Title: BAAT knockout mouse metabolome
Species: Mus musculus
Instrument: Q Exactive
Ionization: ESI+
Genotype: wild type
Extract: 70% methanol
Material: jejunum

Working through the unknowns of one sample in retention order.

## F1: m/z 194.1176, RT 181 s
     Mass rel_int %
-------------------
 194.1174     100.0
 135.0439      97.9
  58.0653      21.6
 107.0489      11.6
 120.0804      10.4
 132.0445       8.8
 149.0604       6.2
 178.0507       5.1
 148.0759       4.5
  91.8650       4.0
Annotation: Precursor loses C3H9N to 135.0439. Fragments: 135.0439 C8H7O2+, 120.0804 C8H10N+, 107.0489 C7H7O+, 58.0653 C3H8N+. Tentatively (4-carboxyphenyl)methyl-trimethylazanium, C[N+](C)(C)Cc1ccc(C(=O)O)cc1 (C11H16NO2, [M]+).
Candidates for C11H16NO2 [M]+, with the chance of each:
55% (4-carboxyphenyl)methyl-trimethylazanium, C[N+](C)(C)Cc1ccc(C(=O)O)cc1
6% (3-carboxyphenyl)methyl-trimethylazanium, C[N+](C)(C)Cc1cccc(C(=O)O)c1
39% other

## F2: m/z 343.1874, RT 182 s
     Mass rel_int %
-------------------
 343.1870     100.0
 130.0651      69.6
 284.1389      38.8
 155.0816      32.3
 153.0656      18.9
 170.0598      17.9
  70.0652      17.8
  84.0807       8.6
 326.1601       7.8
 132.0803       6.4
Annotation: Precursor loses NH3 to 326.1601. Fragments: 284.1389 C16H18N3O2+, 155.0816 C7H11N2O2+, 130.0651 C9H8N+. [M+H]+ of C17H22N6O2; a weak lead is NC(N)=NCCCC1NC(=O)C(Cc2c[nH]c3ccccc23)NC1=O or something close to it.
Candidates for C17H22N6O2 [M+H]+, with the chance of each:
56% NC(N)=NCCCC1NC(=O)C(Cc2c[nH]c3ccccc23)NC1=O
44% other

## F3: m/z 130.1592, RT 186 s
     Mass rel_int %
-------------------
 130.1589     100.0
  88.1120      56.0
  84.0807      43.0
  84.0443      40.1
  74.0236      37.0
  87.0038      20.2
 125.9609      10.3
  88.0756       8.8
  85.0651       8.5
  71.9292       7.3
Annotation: Precursor loses C3H6 to 88.1120. Tentative composition C8H20N+.

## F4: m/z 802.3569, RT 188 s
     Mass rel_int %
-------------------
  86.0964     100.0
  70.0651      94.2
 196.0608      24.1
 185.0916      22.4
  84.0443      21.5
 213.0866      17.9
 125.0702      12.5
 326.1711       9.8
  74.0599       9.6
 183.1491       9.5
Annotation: Peaks explained: 213.0866 C9H13N2O4+, 185.0916 C8H13N2O3+, 125.0702 C6H9N2O+, 86.0964 C5H12N+, 84.0443 C4H6NO+, 70.0651 C4H8N+. Tentative composition C32H52N9O15+.
Candidates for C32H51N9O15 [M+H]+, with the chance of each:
12% CCC(C)C(NC(=O)C1CCCN1C(=O)C(N)CC(=O)O)C(=O)NC(CCC(N)=O)C(=O)NC(CC(N)=O)C(=O)NC(C(=O)NC(CC(=O)O)C(=O)O)C(C)O (in silico)
88% other

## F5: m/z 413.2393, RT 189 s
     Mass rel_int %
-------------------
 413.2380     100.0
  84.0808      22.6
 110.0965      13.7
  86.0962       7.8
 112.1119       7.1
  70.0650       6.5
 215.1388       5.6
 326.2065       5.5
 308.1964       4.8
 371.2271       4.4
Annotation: Peaks explained: 215.1388 C10H19N2O3+, 112.1119 C7H14N+, 110.0965 C7H12N+, 86.0962 C5H12N+, 84.0808 C5H10N+, 70.0650 C4H8N+. Tentative composition C19H33N4O6+.

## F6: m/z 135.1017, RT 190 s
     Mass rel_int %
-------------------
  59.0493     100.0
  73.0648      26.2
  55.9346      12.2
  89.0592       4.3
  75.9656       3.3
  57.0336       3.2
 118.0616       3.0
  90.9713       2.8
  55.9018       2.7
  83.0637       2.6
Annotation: Fragment formulas: 73.0648 C4H9O+, 59.0493 C3H7O+. [M+H]+ of C6H14O3, probably Diglyme, COCCOCCOC. Likely class: Organooxygen compounds.
Candidates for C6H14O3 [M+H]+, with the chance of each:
72% Diglyme, COCCOCCOC
28% other

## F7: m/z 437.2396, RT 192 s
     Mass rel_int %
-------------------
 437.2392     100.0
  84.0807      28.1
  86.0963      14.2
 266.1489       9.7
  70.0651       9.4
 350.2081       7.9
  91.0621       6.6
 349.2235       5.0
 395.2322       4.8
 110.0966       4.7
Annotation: Fragments with one fitting formula: 110.0966 C7H12N+, 86.0963 C5H12N+, 84.0807 C5H10N+, 70.0651 C4H8N+.

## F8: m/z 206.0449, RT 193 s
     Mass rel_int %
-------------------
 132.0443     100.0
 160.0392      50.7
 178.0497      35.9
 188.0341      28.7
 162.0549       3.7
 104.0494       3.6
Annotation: Precursor loses H2O to 188.0341, CO to 178.0497, CH2O2 to 160.0392, C2H2O3 to 132.0443. Main product ions: 188.0341 C10H6NO3+, 178.0497 C9H8NO3+, 160.0392 C9H6NO2+, 132.0443 C8H6NO+. Tentatively xanthurenic acid, O=C(O)c1cc(O)c2cccc(O)c2n1 (C10H7NO4, [M+H]+).
Candidates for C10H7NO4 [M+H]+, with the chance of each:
64% xanthurenic acid, O=C(O)c1cc(O)c2cccc(O)c2n1
36% other

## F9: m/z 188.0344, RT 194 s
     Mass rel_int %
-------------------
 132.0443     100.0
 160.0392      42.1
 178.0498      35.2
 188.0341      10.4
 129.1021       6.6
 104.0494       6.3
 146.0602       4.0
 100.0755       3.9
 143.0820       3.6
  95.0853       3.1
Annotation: Likely calcium adduct ion: CaC4H10N3O3+.

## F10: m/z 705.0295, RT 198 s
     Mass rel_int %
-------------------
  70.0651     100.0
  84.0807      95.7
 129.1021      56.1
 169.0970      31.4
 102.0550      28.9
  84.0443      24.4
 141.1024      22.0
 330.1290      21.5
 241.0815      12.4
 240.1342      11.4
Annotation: Fragments with one fitting formula: 169.0970 C8H13N2O2+, 129.1021 C6H13N2O+, 102.0550 C4H8NO2+, 84.0807 C5H10N+, 70.0651 C4H8N+.

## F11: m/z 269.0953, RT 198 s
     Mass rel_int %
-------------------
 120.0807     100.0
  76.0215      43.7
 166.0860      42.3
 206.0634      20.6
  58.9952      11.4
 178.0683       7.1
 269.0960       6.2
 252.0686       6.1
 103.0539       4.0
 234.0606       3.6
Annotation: Peaks explained: 206.0634 C11H12NOS+, 166.0860 C9H12NO2+, 120.0807 C8H10N+, 76.0215 C2H6NS+. Likely Cysteinyl-phenylalanine, NC(CS)C(=O)NC(Cc1ccccc1)C(=O)O or a close isomer (C12H16N2O3S, [M+H]+).
Candidates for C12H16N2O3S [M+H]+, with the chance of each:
78% Cysteinyl-phenylalanine, NC(CS)C(=O)NC(Cc1ccccc1)C(=O)O
22% other

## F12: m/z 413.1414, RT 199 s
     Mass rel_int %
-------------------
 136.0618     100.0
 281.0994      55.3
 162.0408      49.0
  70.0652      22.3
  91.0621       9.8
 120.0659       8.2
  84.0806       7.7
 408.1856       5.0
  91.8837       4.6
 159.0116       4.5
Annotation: Precursor loses C5H8O4 to 281.0994. Assigned ions: 281.0994 C10H13N6O4+, 136.0618 C5H6N5+. [M+H]+ of C15H20N6O8, probably N6-Threonylcarbamoyladenosine, CC(O)C(NC(=O)Nc1ncnc2c1ncn2C1OC(CO)C(O)C1O)C(=O)O.
Candidates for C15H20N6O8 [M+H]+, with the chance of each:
74% N6-Threonylcarbamoyladenosine, CC(O)C(NC(=O)Nc1ncnc2c1ncn2C1OC(CO)C(O)C1O)C(=O)O
26% other

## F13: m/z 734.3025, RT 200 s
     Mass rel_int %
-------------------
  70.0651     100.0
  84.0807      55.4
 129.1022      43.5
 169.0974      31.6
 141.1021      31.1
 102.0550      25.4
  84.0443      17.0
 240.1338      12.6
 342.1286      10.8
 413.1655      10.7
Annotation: Fragments with one fitting formula: 169.0974 C8H13N2O2+, 141.1021 C7H13N2O+, 129.1022 C6H13N2O+, 84.0807 C5H10N+, 70.0651 C4H8N+.

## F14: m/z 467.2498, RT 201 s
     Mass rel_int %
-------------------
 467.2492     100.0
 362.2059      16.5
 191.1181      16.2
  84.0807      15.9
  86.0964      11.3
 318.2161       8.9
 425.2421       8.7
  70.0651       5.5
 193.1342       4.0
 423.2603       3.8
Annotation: Precursor loses CO2 to 423.2603. Assigned ions: 423.2603 C21H35N4O5+, 193.1342 C11H17N2O+, 191.1181 C11H15N2O+, 86.0964 C5H12N+, 84.0807 C5H10N+, 70.0651 C4H8N+. Tentative composition C22H35N4O7+.
Candidates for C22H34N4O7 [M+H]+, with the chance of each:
11% CC(=O)NC(CCCCN=c1ccn(CCCCC(NC(C)=O)C(=O)O)c(C)c1O)C(=O)O
89% other

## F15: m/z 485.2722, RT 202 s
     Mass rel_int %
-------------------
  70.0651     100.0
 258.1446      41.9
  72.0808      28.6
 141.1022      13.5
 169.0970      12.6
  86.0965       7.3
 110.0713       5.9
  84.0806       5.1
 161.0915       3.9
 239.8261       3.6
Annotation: Peaks explained: 258.1446 C11H20N3O4+, 70.0651 C4H8N+. C21H37N6O7+; most likely C21H36N6O7 as [M+H]+. No structure assigned.
Candidates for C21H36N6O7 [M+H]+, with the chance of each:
18% CC(NC(=O)C(C)NC(=O)C1CCCN1C(=O)C(CCC(N)=O)NC(=O)C(N)C(C)C)C(=O)O (in silico)
82% other

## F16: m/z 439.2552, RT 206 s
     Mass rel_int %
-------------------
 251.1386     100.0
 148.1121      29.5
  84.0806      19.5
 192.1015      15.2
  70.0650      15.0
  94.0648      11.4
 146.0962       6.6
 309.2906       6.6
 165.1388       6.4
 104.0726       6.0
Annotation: Tentative composition C21H35N4O6+. This ion alone may not settle the call.

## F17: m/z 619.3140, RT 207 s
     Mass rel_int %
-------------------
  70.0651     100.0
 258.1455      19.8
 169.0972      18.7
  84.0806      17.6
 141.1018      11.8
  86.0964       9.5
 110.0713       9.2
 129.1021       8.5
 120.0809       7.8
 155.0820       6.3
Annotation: Fragments with one fitting formula: 169.0972 C8H13N2O2+, 141.1018 C7H13N2O+, 86.0964 C5H12N+, 84.0806 C5H10N+, 70.0651 C4H8N+.

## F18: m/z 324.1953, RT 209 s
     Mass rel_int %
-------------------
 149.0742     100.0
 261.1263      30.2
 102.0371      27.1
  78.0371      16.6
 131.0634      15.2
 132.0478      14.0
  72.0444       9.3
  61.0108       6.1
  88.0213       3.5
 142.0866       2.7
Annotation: Fragments with one fitting formula: 72.0444 C3H6NO+. Formula candidates: C13H30N3O4S+, score 0.16.

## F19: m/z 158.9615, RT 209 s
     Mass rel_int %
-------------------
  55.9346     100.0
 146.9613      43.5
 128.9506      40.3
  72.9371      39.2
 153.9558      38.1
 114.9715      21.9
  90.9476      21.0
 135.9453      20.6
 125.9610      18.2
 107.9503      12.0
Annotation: Reads as inorganic or metal-containing ion.

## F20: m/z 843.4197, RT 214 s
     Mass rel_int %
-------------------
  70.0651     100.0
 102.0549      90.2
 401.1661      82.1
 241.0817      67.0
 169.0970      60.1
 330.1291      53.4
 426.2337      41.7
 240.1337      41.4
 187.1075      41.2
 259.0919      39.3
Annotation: Tentative composition C35H59N10O14+. This ion alone may not settle the call.

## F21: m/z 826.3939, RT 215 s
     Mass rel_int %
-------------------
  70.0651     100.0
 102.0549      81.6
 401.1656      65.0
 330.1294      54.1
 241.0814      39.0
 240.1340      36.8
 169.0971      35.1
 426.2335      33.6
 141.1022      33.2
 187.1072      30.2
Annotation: Fragments: 102.0549 C4H8NO2+, 70.0651 C4H8N+. C35H56N9O14+; most likely C35H55N9O14 as [M+H]+. No structure assigned.
Candidates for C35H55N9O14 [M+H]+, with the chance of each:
21% CC(=O)NC(CO)C(=O)NC(CCC(=O)O)C(=O)NC(C)C(=O)NC(C)C(=O)N1CCCC1C(=O)NC(C)C(=O)NC(C)C(=O)N1CCCC1C(=O)NC(C)C(=O)O (in silico)
79% other

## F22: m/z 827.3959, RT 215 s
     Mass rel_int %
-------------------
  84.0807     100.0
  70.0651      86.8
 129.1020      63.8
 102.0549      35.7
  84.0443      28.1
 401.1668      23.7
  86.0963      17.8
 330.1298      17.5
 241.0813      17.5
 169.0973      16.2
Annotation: C35H56N9O14+; most likely C35H55N9O14 as [M+H]+. No structure assigned. What was isolated is the M+1 isotope of that ion.

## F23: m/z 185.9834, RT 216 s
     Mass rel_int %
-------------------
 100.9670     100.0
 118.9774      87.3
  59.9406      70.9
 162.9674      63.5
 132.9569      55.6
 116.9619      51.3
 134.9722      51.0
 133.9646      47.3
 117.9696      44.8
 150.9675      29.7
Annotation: Reads as inorganic or metal-containing ion.

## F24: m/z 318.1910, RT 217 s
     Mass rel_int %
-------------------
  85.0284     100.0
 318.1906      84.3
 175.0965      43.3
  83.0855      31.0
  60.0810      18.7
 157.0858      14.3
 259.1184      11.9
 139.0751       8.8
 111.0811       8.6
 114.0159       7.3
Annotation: Precursor loses C3H9N to 259.1184. Main product ions: 175.0965 C8H15O4+, 85.0284 C4H5O2+. Tentatively the lipid CAR 8:1;O2 (C15H27NO6, [M+H]+).

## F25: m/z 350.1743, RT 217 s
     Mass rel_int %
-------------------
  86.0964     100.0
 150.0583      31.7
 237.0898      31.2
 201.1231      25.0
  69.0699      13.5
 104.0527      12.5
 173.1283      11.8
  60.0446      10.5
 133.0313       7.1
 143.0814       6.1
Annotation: Assigned ions: 150.0583 C5H12NO2S+, 86.0964 C5H12N+. [M+H]+ of C14H27N3O5S; a weak lead is Ile-Ser-Met, CCC(C)C(N)C(=O)NC(CO)C(=O)NC(CCSC)C(=O)O or something close to it. Likely class: Polypeptides.
Candidates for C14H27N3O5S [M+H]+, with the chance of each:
54% Ile-Ser-Met, CCC(C)C(N)C(=O)NC(CO)C(=O)NC(CCSC)C(=O)O
46% other

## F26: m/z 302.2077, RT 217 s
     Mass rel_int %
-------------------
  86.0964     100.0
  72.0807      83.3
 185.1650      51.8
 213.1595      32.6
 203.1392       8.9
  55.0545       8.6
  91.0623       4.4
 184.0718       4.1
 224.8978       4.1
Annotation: Assigned ions: 213.1595 C11H21N2O2+, 203.1392 C9H19N2O3+, 185.1650 C10H21N2O+, 86.0964 C5H12N+, 72.0807 C4H10N+, 55.0545 C4H7+. [M+H]+ of C14H27N3O4; a weak lead is Ile-Val-Ala, CCC(C)C(N)C(=O)NC(C(=O)NC(C)C(=O)O)C(C)C or something close to it.
Candidates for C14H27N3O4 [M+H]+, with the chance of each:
24% Ile-Val-Ala, CCC(C)C(N)C(=O)NC(C(=O)NC(C)C(=O)O)C(C)C
4% Val-Ile-Ala, CCC(C)C(NC(=O)C(N)C(C)C)C(=O)NC(C)C(=O)O
3% Leu-Val-Ala, CC(C)CC(N)C(=O)NC(C(=O)NC(C)C(=O)O)C(C)C
69% other

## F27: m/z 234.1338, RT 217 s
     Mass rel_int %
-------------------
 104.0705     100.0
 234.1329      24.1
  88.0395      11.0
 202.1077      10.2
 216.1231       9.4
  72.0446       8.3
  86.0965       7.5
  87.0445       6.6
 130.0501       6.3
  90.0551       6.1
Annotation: Precursor loses CH4O to 202.1077. Fragment formulas: 104.0705 C4H10NO2+, 88.0395 C3H6NO2+. Tentatively Methyl pantothenate, COC(=O)CCNC(=O)C(O)C(C)(C)CO (C10H19NO5, [M+H]+). Likely class: Carboxylic acids and derivatives.
Candidates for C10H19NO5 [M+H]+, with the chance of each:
64% Methyl pantothenate, COC(=O)CCNC(=O)C(O)C(C)(C)CO
36% other

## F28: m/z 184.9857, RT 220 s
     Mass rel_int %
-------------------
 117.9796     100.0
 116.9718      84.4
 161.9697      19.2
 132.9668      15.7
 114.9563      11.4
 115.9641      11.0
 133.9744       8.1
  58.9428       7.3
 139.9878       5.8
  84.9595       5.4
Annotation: Reads as inorganic or metal-containing ion.

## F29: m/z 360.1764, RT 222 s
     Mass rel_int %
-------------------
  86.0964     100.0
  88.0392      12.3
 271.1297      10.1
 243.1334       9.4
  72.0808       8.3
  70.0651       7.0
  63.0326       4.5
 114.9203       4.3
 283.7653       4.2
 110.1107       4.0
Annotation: Formula candidates: C15H26N3O7+, score 0.72. The first would be C15H25N3O7 as [M+H]+. Assuming C15H26N3O7+: assigned ions: 243.1334 C11H19N2O4+, 88.0392 C3H6NO2+, 86.0964 C5H12N+, 72.0808 C4H10N+.

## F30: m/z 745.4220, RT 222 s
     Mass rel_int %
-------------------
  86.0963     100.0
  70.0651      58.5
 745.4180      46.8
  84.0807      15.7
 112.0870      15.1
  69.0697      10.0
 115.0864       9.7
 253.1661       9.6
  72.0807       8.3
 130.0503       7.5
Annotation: Main product ions: 115.0864 C5H11N2O+, 112.0870 C5H10N3+, 86.0963 C5H12N+, 84.0807 C5H10N+, 70.0651 C4H8N+, 69.0697 C5H9+. Tentative composition C31H57N10O11+.
